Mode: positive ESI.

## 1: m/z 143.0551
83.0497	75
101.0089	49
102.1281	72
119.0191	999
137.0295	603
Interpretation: Reads as magnesium adduct ion (MgC5H11O3+). Estimated probability 0.75. Observed at 3.3 min.

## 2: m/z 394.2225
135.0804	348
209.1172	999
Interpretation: [M+NH4]+ of C21H28O6, probably Bisphenol A bis(2,3-dihydroxypropyl) ether, CC(C)(c1ccc(OCC(O)CO)cc1)c1ccc(OCC(O)CO)cc1. Estimated probability 0.85. Observed at 3.3 min.
Possible structures for C21H28O6 [M+NH4]+ (probability): 85% Bisphenol A bis(2,3-dihydroxypropyl) ether, CC(C)(c1ccc(OCC(O)CO)cc1)c1ccc(OCC(O)CO)cc1; 15% none of these
Fragment ions: 135.0804 C9H11O+; 209.1172 C12H17O3+ from *C(C)(C)c1ccc(OCC(O)CO)cc1

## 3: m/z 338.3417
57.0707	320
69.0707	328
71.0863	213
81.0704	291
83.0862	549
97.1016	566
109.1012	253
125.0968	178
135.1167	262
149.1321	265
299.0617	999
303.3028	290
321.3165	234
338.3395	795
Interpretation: Precursor loses NH3 to 321.3165. No confident formula. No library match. Observed at 3.3 min.

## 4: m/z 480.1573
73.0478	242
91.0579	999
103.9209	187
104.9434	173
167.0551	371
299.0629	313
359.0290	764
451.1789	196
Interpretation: Likely siloxane background ion. Estimated probability 0.95. Observed at 3.3 min.

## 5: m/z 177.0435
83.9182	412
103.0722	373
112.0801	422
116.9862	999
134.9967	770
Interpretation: Reads as calcium adduct ion (CaC5H13O4+). This scan alone may not settle the call. Estimated probability 0.94. Observed at 3.4 min.

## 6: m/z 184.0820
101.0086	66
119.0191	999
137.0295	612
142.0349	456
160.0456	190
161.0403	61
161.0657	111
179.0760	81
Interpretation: Reads as magnesium adduct ion (MgC7H14NO3+). Estimated probability 0.67. Observed at 3.4 min.

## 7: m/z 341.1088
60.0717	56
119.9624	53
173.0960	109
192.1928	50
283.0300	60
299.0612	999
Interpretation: Likely siloxane background ion. Estimated probability 0.95. Observed at 3.4 min.

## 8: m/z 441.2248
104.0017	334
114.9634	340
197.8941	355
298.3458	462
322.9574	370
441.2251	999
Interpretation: Tentative composition C24H34NaO6+. Much of the strong signal is not assigned to this ion. Observed at 3.4 min.

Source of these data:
Source: Homo sapiens
Instrument: Thermo Scientific Q Exactive Orbitrap
Sample: time: 12 months after transplantation; method: lipidomics positive mode; treatment: intracerebroventricular transplantation of allogeneic neural stem cells; clinical group: secondary progressive multiple sclerosis; material: cerebrospinal fluid; time group: FU12
Title: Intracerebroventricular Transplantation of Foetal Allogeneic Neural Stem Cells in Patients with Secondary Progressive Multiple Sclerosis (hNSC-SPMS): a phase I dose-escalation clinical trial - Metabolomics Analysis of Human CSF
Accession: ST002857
